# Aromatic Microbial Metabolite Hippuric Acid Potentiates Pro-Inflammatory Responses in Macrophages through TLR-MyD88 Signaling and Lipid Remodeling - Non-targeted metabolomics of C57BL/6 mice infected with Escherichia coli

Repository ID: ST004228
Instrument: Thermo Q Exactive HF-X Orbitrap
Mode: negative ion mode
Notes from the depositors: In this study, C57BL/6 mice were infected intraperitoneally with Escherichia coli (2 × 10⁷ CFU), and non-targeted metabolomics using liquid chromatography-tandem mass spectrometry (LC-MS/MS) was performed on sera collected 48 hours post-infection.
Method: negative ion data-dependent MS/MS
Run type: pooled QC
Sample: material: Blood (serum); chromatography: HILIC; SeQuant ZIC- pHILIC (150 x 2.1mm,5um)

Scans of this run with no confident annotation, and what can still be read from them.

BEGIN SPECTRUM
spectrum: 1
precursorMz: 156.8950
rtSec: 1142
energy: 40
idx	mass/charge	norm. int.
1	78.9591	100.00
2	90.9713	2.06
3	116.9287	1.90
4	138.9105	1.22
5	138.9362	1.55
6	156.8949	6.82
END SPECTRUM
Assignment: Likely inorganic or metal-containing ion. This scan alone may not settle the call. Estimated probability 0.78. The spectrum may be mixed.

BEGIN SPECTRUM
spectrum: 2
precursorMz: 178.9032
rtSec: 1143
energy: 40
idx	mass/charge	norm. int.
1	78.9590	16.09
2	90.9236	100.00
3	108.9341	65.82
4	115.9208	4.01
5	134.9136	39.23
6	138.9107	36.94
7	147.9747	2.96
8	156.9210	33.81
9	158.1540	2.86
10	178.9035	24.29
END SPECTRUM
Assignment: Likely inorganic or metal-containing ion. Estimated probability 0.80.

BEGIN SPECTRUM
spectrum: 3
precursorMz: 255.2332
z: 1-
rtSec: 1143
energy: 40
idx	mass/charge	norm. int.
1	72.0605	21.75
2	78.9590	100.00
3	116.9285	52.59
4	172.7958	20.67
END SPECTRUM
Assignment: Tentative composition C16H31O2-. Some main peaks are unassigned, so the spectrum may be mixed.

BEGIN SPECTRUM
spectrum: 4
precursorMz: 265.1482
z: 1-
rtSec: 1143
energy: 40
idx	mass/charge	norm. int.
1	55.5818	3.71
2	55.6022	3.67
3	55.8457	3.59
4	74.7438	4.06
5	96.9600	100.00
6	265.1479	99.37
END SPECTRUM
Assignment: [M-H]- of C12H26O4S; probably Dodecyl sulfate, CCCCCCCCCCCCOS(=O)(=O)O or a near isomer. Class: Organic sulfuric acids and derivatives. This scan alone may not settle the call. Estimated probability 0.85.
Assigned peaks: 265.1479 = C12H25O4S- precursor | 96.9600 = HO4S-
Possible structures for C12H26O4S [M-H]- (probability): Dodecyl sulfate, CCCCCCCCCCCCOS(=O)(=O)O (85%) | not listed (15%)

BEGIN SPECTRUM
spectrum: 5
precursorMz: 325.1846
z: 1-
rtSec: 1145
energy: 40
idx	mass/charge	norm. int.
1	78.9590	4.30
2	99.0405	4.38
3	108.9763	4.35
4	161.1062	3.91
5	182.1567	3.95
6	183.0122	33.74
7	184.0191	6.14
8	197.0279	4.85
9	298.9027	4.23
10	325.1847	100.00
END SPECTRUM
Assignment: [M-H]- of C18H30O3S; a weak lead is Dodecylbenzenesulfonic acid, CCCCCCCCCCCCc1ccc(S(=O)(=O)O)cc1 or something close to it. Class: Benzene and substituted derivatives. This scan alone may not settle the call. Estimated probability 0.57.
Assigned peaks: 325.1847 = C18H29O3S- precursor | 197.0279 = C9H9O3S- | 184.0191 = C8H8O3S-• | 183.0122 = C8H7O3S-
Possible structures for C18H30O3S [M-H]- (probability): Dodecylbenzenesulfonic acid, CCCCCCCCCCCCc1ccc(S(=O)(=O)O)cc1 (57%) | 4-dodecan-3-ylbenzenesulfonic acid, CCCCCCCCCC(CC)c1ccc(S(=O)(=O)O)cc1 (3%) | not listed (40%)

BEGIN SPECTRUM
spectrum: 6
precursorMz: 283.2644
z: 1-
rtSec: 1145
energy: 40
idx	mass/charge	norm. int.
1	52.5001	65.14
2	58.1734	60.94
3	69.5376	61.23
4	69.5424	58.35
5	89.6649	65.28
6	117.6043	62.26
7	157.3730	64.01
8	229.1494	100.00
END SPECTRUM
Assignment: Tentative composition C18H35O2-. This scan alone may not settle the call. Some main peaks are unassigned, so the spectrum may be mixed.

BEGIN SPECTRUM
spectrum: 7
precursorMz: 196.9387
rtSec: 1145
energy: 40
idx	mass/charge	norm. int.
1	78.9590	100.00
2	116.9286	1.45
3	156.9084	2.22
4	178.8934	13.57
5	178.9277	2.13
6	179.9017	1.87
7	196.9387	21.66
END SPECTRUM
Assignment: [M+Na-2H]- of CH6O6P2, probably Medronic acid, O=P(O)(O)CP(=O)(O)O. Another ion of the same compound would help confirm this. Estimated probability 0.76.
Assigned peaks: 196.9387 = CH4NaO6P2- precursor | 78.9590 = O3P- metaphosphate

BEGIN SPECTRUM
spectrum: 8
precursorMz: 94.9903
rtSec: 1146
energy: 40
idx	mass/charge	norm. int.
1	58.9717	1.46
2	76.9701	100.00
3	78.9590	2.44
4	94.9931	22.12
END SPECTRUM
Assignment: Tentative composition CH4O3P-. Some main peaks are unassigned, so the spectrum may be mixed. The spectrum may be mixed.

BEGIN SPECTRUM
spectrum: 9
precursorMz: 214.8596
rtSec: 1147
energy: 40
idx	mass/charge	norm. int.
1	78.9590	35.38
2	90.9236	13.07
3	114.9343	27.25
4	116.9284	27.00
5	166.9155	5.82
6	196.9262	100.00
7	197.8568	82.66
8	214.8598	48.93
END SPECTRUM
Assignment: Likely inorganic or metal-containing ion. Estimated probability 0.80. The spectrum may be mixed.

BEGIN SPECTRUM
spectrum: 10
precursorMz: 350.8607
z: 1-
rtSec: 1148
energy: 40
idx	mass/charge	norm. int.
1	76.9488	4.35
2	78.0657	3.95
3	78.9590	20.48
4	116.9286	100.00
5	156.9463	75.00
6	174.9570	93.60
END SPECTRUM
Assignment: Likely inorganic or metal-containing ion. Estimated probability 0.80. The spectrum may be mixed.

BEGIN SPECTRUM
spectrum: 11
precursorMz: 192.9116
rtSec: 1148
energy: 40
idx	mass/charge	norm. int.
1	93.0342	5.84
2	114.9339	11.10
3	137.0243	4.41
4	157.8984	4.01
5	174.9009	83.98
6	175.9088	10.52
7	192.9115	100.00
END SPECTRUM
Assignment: Likely inorganic or metal-containing ion. Estimated probability 0.80.

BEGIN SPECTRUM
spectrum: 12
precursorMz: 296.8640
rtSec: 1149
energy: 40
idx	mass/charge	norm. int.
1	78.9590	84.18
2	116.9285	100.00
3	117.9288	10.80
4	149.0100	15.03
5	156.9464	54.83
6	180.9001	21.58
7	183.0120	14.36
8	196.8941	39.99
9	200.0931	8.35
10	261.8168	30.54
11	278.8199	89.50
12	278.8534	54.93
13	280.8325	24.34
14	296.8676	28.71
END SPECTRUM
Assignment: Likely inorganic or metal-containing ion. Estimated probability 0.80.

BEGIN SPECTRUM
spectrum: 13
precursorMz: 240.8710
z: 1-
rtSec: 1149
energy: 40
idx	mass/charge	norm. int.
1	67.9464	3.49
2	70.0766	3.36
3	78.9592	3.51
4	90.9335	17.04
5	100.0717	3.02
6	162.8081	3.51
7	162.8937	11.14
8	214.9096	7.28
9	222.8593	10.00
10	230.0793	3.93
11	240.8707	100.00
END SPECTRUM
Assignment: Likely inorganic or metal-containing ion. Estimated probability 0.80. The spectrum may be mixed.

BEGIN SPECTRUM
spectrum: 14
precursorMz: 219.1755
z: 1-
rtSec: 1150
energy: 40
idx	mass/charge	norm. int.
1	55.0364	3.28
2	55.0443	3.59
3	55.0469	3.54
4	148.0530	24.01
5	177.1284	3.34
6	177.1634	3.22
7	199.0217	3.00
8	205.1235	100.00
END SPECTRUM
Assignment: Tentative composition C15H23O-. Some main peaks are unassigned, so the spectrum may be mixed.

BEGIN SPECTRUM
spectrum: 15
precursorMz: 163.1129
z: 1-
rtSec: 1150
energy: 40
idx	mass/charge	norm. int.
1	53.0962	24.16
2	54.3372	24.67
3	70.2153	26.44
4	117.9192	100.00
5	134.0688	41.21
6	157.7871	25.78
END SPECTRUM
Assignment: Ion formula C11H15O-; adduct and structure open. This scan alone may not settle the call. Some main peaks are unassigned, so the spectrum may be mixed.

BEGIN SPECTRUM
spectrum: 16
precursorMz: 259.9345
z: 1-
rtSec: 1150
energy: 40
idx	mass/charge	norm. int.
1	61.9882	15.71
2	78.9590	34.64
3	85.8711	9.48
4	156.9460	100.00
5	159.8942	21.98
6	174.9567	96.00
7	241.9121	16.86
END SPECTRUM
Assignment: Likely inorganic or metal-containing ion. Estimated probability 0.80.

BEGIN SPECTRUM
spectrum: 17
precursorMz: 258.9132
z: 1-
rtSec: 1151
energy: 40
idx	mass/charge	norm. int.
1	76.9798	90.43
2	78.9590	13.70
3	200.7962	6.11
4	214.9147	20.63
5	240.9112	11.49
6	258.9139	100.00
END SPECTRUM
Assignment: Likely inorganic or metal-containing ion. Estimated probability 0.65.

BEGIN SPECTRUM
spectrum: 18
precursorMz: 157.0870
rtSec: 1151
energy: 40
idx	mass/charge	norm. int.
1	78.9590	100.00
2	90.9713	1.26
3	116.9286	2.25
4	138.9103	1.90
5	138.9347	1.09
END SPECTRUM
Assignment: Likely inorganic or metal-containing ion. Estimated probability 0.80. The spectrum may be mixed.

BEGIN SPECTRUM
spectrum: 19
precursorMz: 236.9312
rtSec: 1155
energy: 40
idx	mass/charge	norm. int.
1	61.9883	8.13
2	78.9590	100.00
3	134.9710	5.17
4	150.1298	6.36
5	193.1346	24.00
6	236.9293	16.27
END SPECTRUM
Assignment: Likely inorganic or metal-containing ion. Estimated probability 0.80. The spectrum may be mixed.

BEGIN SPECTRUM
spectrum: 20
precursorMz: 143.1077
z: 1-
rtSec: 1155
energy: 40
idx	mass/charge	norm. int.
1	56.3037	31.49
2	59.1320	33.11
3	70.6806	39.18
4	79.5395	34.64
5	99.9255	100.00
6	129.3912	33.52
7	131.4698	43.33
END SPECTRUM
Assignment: Ion formula C8H15O2-; adduct and structure open. This scan alone may not settle the call. Some main peaks are unassigned, so the spectrum may be mixed.

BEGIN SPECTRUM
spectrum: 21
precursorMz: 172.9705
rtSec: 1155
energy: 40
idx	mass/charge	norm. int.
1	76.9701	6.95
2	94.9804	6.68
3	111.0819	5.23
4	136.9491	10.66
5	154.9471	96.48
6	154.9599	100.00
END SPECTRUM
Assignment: Likely inorganic or metal-containing ion. Estimated probability 0.80. The spectrum may be mixed.

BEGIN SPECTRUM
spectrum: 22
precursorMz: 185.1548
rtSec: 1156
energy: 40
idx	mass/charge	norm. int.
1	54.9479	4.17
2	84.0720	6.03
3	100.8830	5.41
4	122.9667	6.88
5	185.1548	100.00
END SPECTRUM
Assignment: Ion formula C11H21O2-; adduct and structure open.

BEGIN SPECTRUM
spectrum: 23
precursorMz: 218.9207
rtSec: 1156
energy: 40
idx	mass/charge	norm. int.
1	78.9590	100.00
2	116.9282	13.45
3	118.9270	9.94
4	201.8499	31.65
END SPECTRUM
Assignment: Likely inorganic or metal-containing ion. Estimated probability 0.80. The spectrum may be mixed.

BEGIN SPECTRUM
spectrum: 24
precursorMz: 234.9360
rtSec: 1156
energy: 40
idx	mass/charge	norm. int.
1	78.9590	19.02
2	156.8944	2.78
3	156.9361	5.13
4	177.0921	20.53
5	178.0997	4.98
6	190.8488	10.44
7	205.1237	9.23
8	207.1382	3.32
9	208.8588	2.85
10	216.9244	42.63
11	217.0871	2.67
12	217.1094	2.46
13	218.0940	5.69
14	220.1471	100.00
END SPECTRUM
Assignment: Likely inorganic or metal-containing ion. Estimated probability 0.80. The spectrum may be mixed.

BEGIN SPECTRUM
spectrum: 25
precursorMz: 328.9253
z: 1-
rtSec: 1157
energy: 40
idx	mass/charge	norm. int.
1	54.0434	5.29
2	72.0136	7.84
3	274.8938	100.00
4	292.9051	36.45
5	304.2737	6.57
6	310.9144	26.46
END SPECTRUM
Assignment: Likely inorganic or metal-containing ion. Estimated probability 0.65.

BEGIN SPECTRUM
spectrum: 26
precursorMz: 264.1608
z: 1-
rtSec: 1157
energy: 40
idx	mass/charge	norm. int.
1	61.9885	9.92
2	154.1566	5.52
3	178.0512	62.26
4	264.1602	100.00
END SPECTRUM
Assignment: Tentative composition C15H22NO3-. Estimated probability 0.79.
Assigned peaks: 264.1602 = C15H22NO3- precursor | 178.0512 = C9H8NO3-

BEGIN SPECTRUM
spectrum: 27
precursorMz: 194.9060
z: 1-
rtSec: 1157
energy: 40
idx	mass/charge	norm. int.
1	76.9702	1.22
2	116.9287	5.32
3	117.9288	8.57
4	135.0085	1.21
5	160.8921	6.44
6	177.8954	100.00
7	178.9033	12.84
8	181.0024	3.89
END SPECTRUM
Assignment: Likely inorganic or metal-containing ion. Estimated probability 0.80.

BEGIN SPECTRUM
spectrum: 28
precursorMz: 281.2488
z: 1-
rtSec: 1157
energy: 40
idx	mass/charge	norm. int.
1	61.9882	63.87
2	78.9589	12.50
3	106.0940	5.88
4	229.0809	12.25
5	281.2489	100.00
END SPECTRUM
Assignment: Tentative composition C18H33O2-.

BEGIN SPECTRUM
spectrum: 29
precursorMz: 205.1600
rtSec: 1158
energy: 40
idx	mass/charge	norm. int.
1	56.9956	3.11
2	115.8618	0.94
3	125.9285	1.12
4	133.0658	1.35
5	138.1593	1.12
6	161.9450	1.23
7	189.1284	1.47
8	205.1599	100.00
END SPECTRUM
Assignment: C14H21O-; most likely C14H22O as [M-H]-. No structure assigned.
